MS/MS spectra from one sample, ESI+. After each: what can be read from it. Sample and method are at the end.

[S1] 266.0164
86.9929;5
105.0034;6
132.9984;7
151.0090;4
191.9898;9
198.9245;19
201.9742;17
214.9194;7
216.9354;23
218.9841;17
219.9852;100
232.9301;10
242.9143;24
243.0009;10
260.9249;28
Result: Likely inorganic or metal-containing ion. It comes off at 36 s.

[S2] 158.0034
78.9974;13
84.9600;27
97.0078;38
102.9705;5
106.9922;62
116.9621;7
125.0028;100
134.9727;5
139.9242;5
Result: Likely calcium adduct ion: CaC6H4N3+. It comes off at 39 s.

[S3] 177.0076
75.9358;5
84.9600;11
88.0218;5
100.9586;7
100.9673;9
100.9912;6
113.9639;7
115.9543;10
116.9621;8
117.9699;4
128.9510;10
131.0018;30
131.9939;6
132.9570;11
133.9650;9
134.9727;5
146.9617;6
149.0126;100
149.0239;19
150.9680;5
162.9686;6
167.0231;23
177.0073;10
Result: Likely metal adduct ion. It comes off at 42 s.

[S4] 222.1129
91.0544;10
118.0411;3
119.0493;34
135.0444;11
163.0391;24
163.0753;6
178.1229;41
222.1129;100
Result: C12H16NO3+; most likely C12H15NO3 as [M+H]+. No structure assigned. It comes off at 275 s.
Peak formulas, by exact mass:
m/z 222.1129 C12H16NO3+ precursor
m/z 178.1229 C11H16NO+ (loss of CO2)
m/z 163.0753 C10H11O2+ (loss of C2H5NO)
m/z 163.0391 C9H7O3+ (loss of C3H9N)
m/z 135.0444 C8H7O2+ (loss of C4H9NO)
m/z 119.0493 C8H7O+
m/z 91.0544 C7H7+

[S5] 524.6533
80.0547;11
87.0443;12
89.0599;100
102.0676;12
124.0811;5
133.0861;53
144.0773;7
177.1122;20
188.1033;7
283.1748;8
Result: Low-mass fragments fit 89.0599 C4H9O2+, 87.0443 C4H7O2+. Commonly read as 89.0599 (polyethylene glycol unit), though other structures fit. No confident formula. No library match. It comes off at 376 s.

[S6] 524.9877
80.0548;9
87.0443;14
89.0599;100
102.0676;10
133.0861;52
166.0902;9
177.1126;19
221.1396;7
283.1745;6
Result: Low-mass fragments fit 89.0599 C4H9O2+, 87.0443 C4H7O2+. Commonly read as 89.0599 (polyethylene glycol unit), though other structures fit. No confident formula. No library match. It comes off at 376 s.

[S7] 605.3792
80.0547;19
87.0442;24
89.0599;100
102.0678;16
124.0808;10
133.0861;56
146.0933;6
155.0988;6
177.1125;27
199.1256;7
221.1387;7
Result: Ion formula probably C27H57O14+. It comes off at 391 s.
Peak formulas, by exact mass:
m/z 221.1387 C10H21O5+
m/z 177.1125 C8H17O4+
m/z 89.0599 C4H9O2+
m/z 87.0442 C4H7O2+

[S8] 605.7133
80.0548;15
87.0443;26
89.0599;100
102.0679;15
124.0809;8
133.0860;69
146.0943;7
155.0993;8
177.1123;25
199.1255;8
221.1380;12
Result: Low-mass fragments fit 89.0599 C4H9O2+, 87.0443 C4H7O2+. Commonly read as 89.0599 (polyethylene glycol unit), though other structures fit. No confident formula. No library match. It comes off at 391 s.

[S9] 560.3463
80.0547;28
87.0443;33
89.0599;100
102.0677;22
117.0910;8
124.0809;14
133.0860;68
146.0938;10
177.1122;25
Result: Low-mass fragments fit 89.0599 C4H9O2+, 87.0443 C4H7O2+. Commonly read as 89.0599 (polyethylene glycol unit), though other structures fit. No confident formula. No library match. It comes off at 409 s.

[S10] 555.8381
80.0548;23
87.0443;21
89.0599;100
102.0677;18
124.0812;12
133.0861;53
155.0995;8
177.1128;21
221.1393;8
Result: Low-mass fragments fit 89.0599 C4H9O2+, 87.0443 C4H7O2+. Commonly read as 89.0599 (polyethylene glycol unit), though other structures fit. No confident formula. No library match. It comes off at 410 s.

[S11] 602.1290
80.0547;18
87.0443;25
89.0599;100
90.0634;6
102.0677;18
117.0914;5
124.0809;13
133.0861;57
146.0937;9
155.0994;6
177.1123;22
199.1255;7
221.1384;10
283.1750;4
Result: Low-mass fragments fit 89.0599 C4H9O2+, 87.0443 C4H7O2+. Commonly read as 89.0599 (polyethylene glycol unit), though other structures fit. No confident formula. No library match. It comes off at 413 s.

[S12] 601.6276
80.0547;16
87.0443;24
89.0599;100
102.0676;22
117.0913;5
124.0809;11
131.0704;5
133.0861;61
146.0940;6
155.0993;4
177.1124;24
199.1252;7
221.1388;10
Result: Low-mass fragments fit 89.0599 C4H9O2+, 87.0443 C4H7O2+. Commonly read as 89.0599 (polyethylene glycol unit), though other structures fit. No confident formula. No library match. It comes off at 413 s.

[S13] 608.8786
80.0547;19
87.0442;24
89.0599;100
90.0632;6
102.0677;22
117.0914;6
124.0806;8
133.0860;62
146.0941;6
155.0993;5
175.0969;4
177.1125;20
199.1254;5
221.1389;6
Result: Low-mass fragments fit 89.0599 C4H9O2+, 87.0442 C4H7O2+. Commonly read as 89.0599 (polyethylene glycol unit), though other structures fit. No confident formula. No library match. It comes off at 416 s.

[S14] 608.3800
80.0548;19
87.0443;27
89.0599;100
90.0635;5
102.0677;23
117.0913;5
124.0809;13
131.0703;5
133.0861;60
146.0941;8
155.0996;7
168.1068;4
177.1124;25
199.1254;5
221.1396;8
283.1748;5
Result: Likely HO-PEG13-OH, OCCOCCOCCOCCOCCOCCOCCOCCOCCOCCOCCOCCOCCO (C26H54O14, [M+NH4]+). It comes off at 416 s.
Peak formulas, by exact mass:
m/z 283.1748 C12H27O7+
m/z 221.1396 C10H21O5+
m/z 177.1124 C8H17O4+
m/z 131.0703 C6H11O3+
m/z 117.0913 C6H13O2+
m/z 89.0599 C4H9O2+
m/z 87.0443 C4H7O2+
Possible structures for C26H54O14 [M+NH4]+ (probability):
HO-PEG13-OH, OCCOCCOCCOCCOCCOCCOCCOCCOCCOCCOCCOCCOCCO (0.76)
none of these (0.24)

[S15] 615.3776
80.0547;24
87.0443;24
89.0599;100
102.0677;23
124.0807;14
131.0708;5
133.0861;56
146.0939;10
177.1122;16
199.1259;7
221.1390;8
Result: Low-mass fragments fit 89.0599 C4H9O2+, 87.0443 C4H7O2+. Commonly read as 89.0599 (polyethylene glycol unit), though other structures fit. No confident formula. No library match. It comes off at 418 s.

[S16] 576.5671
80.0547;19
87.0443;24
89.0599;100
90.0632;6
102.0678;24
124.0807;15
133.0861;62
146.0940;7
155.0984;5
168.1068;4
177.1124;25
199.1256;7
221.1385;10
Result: Low-mass fragments fit 89.0599 C4H9O2+, 87.0443 C4H7O2+. Commonly read as 89.0599 (polyethylene glycol unit), though other structures fit. No confident formula. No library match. It comes off at 419 s.

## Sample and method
MS platform: Q-Exactive
Study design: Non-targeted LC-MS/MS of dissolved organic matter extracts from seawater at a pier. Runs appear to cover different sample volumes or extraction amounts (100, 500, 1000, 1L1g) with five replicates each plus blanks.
Run type: blank
Method: Q-Exactive LC-MS/MS
Data set: DOM Scripps Pier - 02162016
